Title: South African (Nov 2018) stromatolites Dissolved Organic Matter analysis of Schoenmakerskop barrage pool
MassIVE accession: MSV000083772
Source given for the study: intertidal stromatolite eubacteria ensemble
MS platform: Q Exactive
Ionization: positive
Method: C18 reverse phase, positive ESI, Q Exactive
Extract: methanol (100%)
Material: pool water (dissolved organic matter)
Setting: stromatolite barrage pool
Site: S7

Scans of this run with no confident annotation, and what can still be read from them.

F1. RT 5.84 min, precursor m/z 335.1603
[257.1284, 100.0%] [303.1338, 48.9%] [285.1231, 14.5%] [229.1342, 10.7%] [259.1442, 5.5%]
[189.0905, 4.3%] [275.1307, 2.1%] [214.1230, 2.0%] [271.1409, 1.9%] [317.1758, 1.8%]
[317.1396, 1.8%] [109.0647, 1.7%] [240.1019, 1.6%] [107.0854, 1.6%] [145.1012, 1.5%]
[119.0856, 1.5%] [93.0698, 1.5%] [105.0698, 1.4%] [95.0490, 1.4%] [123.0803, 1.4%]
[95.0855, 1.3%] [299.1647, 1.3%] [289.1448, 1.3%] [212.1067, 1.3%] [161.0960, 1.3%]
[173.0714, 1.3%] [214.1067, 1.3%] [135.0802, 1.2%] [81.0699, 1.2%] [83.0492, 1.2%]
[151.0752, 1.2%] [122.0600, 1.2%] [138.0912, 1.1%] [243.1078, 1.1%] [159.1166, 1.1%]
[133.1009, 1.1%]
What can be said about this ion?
Likely formula C17H22N2O5 ([M+H]+, ion C17H23N2O5+). Estimated probability 0.85.
Assigned peaks: 189.0905 C12H13O2+; 229.1342 C14H17N2O+; 257.1284 C15H17N2O2+; 259.1442 C15H19N2O2+; 285.1231 C16H17N2O3+; 303.1338 C16H19N2O4+

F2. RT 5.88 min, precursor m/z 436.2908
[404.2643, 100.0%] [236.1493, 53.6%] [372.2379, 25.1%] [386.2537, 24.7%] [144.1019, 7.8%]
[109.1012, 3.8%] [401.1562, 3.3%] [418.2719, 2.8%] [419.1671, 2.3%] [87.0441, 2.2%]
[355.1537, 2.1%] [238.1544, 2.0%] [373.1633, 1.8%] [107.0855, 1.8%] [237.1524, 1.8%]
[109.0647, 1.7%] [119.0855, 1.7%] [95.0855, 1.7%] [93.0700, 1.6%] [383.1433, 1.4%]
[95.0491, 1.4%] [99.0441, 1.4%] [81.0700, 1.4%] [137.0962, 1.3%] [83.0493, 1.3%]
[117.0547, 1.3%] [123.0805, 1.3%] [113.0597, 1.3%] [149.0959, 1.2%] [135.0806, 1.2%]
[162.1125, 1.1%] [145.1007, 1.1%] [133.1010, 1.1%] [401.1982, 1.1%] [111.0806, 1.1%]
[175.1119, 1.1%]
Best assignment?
Mass differences fit CH4O to 404.2643. Tentative formulas, best first: C21H42NO8+, score 0.60. If C21H42NO8+: fragments: 404.2643 C20H38NO7+, 386.2537 C20H36NO6+, 372.2379 C19H34NO6+, 236.1493 C10H22NO5+.

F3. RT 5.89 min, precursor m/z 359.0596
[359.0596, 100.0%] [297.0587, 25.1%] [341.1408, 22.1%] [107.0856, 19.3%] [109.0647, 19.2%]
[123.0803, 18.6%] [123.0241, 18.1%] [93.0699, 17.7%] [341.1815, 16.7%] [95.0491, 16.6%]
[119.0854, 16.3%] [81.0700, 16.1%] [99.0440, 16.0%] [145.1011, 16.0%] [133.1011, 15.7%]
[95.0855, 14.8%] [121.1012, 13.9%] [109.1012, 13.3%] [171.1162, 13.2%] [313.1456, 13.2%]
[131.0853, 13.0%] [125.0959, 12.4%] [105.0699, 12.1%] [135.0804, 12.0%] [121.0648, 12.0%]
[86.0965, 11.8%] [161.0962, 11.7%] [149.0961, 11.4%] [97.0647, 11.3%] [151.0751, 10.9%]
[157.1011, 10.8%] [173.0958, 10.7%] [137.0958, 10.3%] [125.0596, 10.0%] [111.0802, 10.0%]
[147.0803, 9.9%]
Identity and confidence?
Best ion formula, uncertain: C18H13ClFN2O3+. A better scan would help confirm this.

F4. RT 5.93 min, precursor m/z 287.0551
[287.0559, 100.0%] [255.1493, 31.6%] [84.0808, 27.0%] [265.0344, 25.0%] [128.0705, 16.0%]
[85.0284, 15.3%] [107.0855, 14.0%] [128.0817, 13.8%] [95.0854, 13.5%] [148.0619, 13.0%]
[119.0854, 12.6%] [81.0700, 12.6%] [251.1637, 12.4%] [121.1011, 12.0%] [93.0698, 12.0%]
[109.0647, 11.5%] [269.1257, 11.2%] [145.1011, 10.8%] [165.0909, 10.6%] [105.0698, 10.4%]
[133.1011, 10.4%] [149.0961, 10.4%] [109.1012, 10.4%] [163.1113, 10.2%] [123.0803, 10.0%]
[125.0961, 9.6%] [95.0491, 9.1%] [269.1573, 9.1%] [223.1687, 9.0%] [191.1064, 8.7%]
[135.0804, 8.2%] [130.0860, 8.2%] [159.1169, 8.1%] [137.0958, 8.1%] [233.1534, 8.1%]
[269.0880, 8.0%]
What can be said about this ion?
By mass alone: 148.0619 C6H6N5+, 130.0860 C6H12NO2+, 128.0817 C5H10N3O+, 128.0705 C6H10NO2+, 85.0284 C4H5O2+, 84.0808 C5H10N+, 81.0700 C6H9+.

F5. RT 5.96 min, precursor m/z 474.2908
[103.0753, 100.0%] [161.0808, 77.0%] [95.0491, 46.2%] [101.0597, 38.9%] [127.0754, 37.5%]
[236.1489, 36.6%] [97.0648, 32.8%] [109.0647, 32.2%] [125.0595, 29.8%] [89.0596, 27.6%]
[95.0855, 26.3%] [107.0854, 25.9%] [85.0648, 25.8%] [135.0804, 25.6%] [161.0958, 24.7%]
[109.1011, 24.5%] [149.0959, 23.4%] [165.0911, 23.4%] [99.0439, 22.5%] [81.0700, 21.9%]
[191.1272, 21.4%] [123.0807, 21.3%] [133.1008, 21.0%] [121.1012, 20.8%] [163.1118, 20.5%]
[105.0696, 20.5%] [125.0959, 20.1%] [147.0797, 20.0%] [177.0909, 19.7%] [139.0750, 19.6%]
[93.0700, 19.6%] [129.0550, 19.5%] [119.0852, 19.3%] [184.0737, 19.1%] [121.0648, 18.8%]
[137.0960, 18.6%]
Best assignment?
By mass alone: 165.0911 C10H13O2+, 163.1118 C11H15O+, 161.0808 C7H13O4+, 149.0959 C10H13O+, 137.0960 C9H13O+, 135.0804 C9H11O+, 129.0550 C6H9O3+, 127.0754 C7H11O2+, 125.0959 C8H13O+, 125.0595 C7H9O2+, 121.0648 C8H9O+, 119.0852 C9H11+, 109.1011 C8H13+, 109.0647 C7H9O+, 107.0854 C8H11+, 105.0696 C8H9+, 103.0753 C5H11O2+, 101.0597 C5H9O2+, 99.0439 C5H7O2+, 97.0648 C6H9O+, 95.0855 C7H11+, 95.0491 C6H7O+, 93.0700 C7H9+, 89.0596 C4H9O2+, 85.0648 C5H9O+, 81.0700 C6H9+. Tentative formulas, best first: C20H44NO11+, score 0.44.

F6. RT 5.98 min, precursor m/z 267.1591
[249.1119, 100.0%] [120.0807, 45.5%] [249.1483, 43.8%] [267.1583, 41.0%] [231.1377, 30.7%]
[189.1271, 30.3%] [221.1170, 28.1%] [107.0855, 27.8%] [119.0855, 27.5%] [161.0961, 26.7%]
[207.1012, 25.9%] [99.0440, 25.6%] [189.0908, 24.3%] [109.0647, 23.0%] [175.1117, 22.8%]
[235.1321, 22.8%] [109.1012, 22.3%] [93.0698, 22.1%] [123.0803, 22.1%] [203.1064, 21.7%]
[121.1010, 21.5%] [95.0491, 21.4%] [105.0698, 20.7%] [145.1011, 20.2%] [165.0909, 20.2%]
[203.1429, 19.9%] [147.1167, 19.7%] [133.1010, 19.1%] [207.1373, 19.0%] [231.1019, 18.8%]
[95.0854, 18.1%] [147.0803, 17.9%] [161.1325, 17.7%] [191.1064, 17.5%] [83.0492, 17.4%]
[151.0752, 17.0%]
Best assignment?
Mass differences fit H2O to 249.1483, CH4O to 235.1321, 2 H2O to 231.1377, C2H6O to 221.1170. By mass alone: 161.1325 C12H17+, 151.0752 C9H11O2+, 147.1167 C11H15+, 120.0807 C8H10N+, 119.0855 C9H11+, 109.1012 C8H13+, 109.0647 C7H9O+, 107.0855 C8H11+, 105.0698 C8H9+, 99.0440 C5H7O2+, 95.0854 C7H11+, 95.0491 C6H7O+, 93.0698 C7H9+, 83.0492 C5H7O+.

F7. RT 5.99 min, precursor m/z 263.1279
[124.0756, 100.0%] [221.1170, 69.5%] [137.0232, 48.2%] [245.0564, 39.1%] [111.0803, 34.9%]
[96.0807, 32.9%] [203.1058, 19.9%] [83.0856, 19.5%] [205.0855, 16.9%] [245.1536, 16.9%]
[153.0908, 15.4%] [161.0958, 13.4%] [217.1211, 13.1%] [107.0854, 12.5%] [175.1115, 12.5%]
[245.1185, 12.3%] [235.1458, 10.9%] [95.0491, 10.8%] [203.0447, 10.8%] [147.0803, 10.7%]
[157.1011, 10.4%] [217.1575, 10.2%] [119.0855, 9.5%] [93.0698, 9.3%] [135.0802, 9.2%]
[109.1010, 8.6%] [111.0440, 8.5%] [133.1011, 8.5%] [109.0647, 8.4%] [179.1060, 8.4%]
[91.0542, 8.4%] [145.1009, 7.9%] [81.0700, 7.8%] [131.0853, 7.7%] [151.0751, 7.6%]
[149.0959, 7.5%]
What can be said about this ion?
Mass differences fit C2H2O to 221.1170, CH2O2 to 217.1211, C2H4O2 to 203.1058. By mass alone: 157.1011 C12H13+, 149.0959 C10H13O+, 135.0802 C9H11O+, 131.0853 C10H11+, 124.0756 C7H10NO+, 119.0855 C9H11+, 111.0803 C7H11O+, 111.0440 C6H7O2+, 109.1010 C8H13+, 109.0647 C7H9O+, 107.0854 C8H11+, 96.0807 C6H10N+, 95.0491 C6H7O+, 93.0698 C7H9+, 91.0542 C7H7+, 83.0856 C6H11+, 81.0700 C6H9+.

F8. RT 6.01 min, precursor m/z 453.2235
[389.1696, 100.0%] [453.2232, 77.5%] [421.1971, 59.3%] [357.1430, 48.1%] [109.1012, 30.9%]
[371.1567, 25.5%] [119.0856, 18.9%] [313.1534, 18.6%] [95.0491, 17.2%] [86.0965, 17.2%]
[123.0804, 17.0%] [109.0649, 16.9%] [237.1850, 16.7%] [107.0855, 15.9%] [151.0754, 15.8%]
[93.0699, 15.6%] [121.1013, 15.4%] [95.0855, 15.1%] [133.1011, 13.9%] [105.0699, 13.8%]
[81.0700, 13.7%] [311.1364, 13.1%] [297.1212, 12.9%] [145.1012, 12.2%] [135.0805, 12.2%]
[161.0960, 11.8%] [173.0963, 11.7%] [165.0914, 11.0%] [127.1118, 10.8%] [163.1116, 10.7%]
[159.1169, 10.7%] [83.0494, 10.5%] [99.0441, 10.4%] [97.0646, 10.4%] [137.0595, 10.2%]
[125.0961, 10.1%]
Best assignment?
Best ion formula, uncertain: C22H33N2O8+. This ion alone may not settle the call. Estimated probability 0.78.
Assigned peaks: 81.0700 C6H9+; 83.0494 C5H7O+; 86.0965 C5H12N+; 93.0699 C7H9+; 95.0491 C6H7O+; 95.0855 C7H11+; 97.0646 C6H9O+; 99.0441 C5H7O2+; 105.0699 C8H9+; 107.0855 C8H11+; 109.0649 C7H9O+; 109.1012 C8H13+; 119.0856 C9H11+; 125.0961 C8H13O+; 127.1118 C8H15O+; 135.0805 C9H11O+; 137.0595 C8H9O2+; 151.0754 C9H11O2+; 159.1169 C12H15+; 161.0960 C11H13O+; 163.1116 C11H15O+; 165.0914 C10H13O2+; 173.0963 C12H13O+; 237.1850 C15H25O2+; 297.1212 C14H19NO6+•; 311.1364 C15H21NO6+•; 371.1567 C17H25NO8+•; 389.1696 C20H25N2O6+; 421.1971 C21H29N2O7+; 453.2232 C22H33N2O8+ precursor

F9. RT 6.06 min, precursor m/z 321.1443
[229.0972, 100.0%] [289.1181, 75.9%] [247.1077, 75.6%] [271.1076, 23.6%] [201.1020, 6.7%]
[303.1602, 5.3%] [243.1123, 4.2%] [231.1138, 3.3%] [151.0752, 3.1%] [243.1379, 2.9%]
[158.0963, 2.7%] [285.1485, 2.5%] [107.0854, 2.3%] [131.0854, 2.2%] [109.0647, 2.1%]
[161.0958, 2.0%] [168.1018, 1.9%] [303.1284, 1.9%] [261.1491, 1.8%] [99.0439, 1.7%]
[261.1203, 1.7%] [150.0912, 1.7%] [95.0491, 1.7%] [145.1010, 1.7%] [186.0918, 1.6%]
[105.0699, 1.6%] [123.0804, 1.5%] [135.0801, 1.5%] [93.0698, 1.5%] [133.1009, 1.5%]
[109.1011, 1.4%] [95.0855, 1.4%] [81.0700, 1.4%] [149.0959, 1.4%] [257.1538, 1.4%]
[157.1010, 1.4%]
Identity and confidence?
Likely formula C16H20N2O5 ([M+H]+, ion C16H21N2O5+). Estimated probability 0.82.
Assigned peaks: 201.1020 C12H13N2O+; 229.0972 C13H13N2O2+; 243.1123 C14H15N2O2+; 247.1077 C13H15N2O3+; 271.1076 C15H15N2O3+; 289.1181 C15H17N2O4+

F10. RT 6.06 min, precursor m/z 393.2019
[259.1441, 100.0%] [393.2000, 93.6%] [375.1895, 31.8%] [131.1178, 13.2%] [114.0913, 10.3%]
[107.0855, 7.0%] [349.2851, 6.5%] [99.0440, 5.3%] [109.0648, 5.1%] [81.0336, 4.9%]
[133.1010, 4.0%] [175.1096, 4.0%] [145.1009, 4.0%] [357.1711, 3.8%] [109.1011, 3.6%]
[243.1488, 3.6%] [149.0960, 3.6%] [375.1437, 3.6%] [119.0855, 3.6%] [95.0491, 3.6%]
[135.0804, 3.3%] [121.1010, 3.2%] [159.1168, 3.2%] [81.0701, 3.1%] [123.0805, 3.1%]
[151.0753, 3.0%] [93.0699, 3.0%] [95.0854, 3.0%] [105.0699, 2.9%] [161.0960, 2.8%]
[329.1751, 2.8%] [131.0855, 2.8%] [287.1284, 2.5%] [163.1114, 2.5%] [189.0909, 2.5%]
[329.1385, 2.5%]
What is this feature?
Tentatively Hunanamycin A, Cc1cc2c3c(c1C)C(C)(C)CCn3c(=O)c(=O)n2CC(O)C(O)C(O)CO or a related isomer (C20H28N2O6, [M+H]+). Estimated probability 0.50.
Assigned peaks: 81.0336 C5H5O+; 99.0440 C5H7O2+; 107.0855 C8H11+; 109.0648 C7H9O+; 114.0913 C6H12NO+; 131.1178 C6H15N2O+; 259.1441 C15H19N2O2+; 393.2000 C20H29N2O6+ precursor
Candidates for C20H28N2O6 [M+H]+, with the chance of each: 0.42 Hunanamycin A, Cc1cc2c3c(c1C)C(C)(C)CCn3c(=O)c(=O)n2CC(O)C(O)C(O)CO; 0.06 Cc1cc2nc(OCC(O)C(O)C(O)CO)c(=O)n3c2c(c1C)C(C)(C)CC3; 0.52 something else

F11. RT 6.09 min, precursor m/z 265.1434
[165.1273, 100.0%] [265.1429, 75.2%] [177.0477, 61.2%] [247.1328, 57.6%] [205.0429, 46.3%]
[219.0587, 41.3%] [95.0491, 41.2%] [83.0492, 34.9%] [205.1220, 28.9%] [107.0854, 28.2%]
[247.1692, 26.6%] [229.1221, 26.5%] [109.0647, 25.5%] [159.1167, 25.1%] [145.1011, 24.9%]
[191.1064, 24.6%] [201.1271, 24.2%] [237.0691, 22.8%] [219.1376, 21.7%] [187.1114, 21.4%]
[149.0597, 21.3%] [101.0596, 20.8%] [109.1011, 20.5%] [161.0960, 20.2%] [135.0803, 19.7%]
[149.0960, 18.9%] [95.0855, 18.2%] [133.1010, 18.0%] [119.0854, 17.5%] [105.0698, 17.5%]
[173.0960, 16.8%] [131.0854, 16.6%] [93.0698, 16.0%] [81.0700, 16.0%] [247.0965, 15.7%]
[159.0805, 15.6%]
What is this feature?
Likely formula C15H20O4 ([M+H]+, ion C15H21O4+). Estimated probability 0.81.
Assigned peaks: 81.0700 C6H9+; 83.0492 C5H7O+; 93.0698 C7H9+; 95.0491 C6H7O+; 95.0855 C7H11+; 101.0596 C5H9O2+; 105.0698 C8H9+; 107.0854 C8H11+; 109.0647 C7H9O+; 109.1011 C8H13+; 119.0854 C9H11+; 131.0854 C10H11+; 135.0803 C9H11O+; 149.0597 C9H9O2+; 149.0960 C10H13O+; 159.0805 C11H11O+; 159.1167 C12H15+; 161.0960 C11H13O+; 165.1273 C11H17O+; 173.0960 C12H13O+; 187.1114 C13H15O+; 191.1064 C12H15O2+; 201.1271 C14H17O+; 205.1220 C13H17O2+; 219.1376 C14H19O2+; 229.1221 C15H17O2+; 247.1328 C15H19O3+; 265.1429 C15H21O4+ precursor

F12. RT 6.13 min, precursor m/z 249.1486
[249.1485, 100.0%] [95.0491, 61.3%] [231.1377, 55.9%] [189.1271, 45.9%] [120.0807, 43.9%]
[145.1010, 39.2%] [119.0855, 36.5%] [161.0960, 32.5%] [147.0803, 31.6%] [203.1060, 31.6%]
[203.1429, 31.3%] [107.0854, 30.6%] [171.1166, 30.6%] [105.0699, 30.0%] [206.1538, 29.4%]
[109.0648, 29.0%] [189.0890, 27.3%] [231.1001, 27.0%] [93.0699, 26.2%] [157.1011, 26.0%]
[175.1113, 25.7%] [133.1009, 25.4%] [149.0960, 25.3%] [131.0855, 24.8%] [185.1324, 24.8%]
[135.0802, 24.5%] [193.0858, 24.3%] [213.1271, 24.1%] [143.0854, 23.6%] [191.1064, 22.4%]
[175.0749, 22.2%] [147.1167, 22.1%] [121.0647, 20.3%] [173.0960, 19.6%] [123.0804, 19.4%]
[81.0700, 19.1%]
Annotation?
Mass differences fit H2O to 231.1377, CH2O2 to 203.1429, C2H6O to 203.1060, C2H4O2 to 189.1271. By mass alone: 171.1166 C13H15+, 157.1011 C12H13+, 149.0960 C10H13O+, 147.1167 C11H15+, 143.0854 C11H11+, 135.0802 C9H11O+, 131.0855 C10H11+, 121.0647 C8H9O+, 119.0855 C9H11+, 109.0648 C7H9O+, 107.0854 C8H11+, 105.0699 C8H9+, 95.0491 C6H7O+, 93.0699 C7H9+, 81.0700 C6H9+.

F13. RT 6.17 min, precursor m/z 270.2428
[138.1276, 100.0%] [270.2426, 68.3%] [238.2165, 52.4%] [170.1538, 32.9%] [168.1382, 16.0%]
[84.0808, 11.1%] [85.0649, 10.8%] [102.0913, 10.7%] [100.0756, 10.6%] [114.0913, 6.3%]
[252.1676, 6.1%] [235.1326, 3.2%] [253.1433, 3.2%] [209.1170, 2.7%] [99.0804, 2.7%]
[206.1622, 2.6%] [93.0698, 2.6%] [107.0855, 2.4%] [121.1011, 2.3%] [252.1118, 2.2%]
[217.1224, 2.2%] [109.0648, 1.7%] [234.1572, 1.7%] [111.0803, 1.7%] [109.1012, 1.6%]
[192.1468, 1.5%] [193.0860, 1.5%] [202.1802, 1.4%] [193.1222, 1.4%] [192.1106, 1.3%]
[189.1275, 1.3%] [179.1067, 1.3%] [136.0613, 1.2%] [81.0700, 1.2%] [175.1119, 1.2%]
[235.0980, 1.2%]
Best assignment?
Likely formula C16H31NO2 ([M+H]+, ion C16H32NO2+). Estimated probability 0.85.
Assigned peaks: 84.0808 C5H10N+; 85.0649 C5H9O+; 100.0756 C5H10NO+; 102.0913 C5H12NO+; 114.0913 C6H12NO+; 138.1276 C9H16N+; 168.1382 C10H18NO+; 170.1538 C10H20NO+; 238.2165 C15H28NO+; 270.2426 C16H32NO2+ precursor

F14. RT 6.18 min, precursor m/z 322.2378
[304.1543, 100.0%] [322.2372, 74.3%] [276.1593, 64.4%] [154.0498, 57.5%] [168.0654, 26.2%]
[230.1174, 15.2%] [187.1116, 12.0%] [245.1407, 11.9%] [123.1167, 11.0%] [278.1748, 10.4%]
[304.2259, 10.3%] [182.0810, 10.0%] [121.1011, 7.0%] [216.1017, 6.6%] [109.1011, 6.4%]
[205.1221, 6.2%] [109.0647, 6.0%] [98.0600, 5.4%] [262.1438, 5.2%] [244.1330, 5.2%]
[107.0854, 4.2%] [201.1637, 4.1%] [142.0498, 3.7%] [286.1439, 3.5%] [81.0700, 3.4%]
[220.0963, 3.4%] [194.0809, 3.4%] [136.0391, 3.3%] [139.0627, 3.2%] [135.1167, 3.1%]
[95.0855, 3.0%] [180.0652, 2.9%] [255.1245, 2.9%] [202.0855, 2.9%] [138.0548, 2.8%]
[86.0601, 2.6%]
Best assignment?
Best ion formula, uncertain: C19H32NO3+. A better scan would help confirm this.

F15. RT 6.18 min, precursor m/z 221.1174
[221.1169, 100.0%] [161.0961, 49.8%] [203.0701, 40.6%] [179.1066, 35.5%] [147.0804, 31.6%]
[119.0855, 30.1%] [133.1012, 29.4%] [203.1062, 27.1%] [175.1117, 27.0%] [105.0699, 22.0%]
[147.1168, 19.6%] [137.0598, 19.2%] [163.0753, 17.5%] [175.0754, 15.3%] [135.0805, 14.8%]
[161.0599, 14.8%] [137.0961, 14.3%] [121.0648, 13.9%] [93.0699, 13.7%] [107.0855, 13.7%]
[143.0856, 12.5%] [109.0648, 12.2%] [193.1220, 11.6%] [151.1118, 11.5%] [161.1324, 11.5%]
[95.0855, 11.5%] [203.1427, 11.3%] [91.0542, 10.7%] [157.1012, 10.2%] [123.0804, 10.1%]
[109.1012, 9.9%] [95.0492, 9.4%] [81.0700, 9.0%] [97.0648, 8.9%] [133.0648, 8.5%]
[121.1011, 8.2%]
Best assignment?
Likely formula C13H16O3 ([M+H]+, ion C13H17O3+). Estimated probability 0.76.
Assigned peaks: 81.0700 C6H9+; 91.0542 C7H7+; 93.0699 C7H9+; 95.0492 C6H7O+; 95.0855 C7H11+; 97.0648 C6H9O+; 105.0699 C8H9+; 107.0855 C8H11+; 109.0648 C7H9O+; 109.1012 C8H13+; 119.0855 C9H11+; 121.0648 C8H9O+; 133.0648 C9H9O+; 135.0805 C9H11O+; 137.0598 C8H9O2+; 137.0961 C9H13O+; 143.0856 C11H11+; 147.0804 C10H11O+; 147.1168 C11H15+; 151.1118 C10H15O+; 157.1012 C12H13+; 161.0599 C10H9O2+; 161.0961 C11H13O+; 163.0753 C10H11O2+; 175.0754 C11H11O2+; 175.1117 C12H15O+; 179.1066 C11H15O2+; 193.1220 C12H17O2+; 203.1062 C13H15O2+; 221.1169 C13H17O3+ precursor
Candidates for C13H16O3 [M+H]+, with the chance of each: 0.20 CC(=O)C=CC12OC1(C)C=CC(=O)C2(C)C; 0.80 something else

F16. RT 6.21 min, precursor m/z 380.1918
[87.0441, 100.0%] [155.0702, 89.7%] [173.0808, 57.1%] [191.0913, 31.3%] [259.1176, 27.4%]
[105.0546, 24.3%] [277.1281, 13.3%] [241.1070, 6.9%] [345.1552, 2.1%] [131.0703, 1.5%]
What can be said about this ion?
Likely CC(O)CC(=O)OC(C)CC(=O)OC(C)CC(=O)OC(C)CC(=O)O (C16H26O9, [M+NH4]+). Likely class: Carboxylic acids and derivatives. Estimated probability 0.71.
Assigned peaks: 87.0441 C4H7O2+; 105.0546 C4H9O3+; 155.0702 C8H11O3+; 173.0808 C8H13O4+; 191.0913 C8H15O5+; 259.1176 C12H19O6+; 277.1281 C12H21O7+
Candidates for C16H26O9 [M+NH4]+, with the chance of each: 0.71 CC(O)CC(=O)OC(C)CC(=O)OC(C)CC(=O)OC(C)CC(=O)O; 0.29 something else
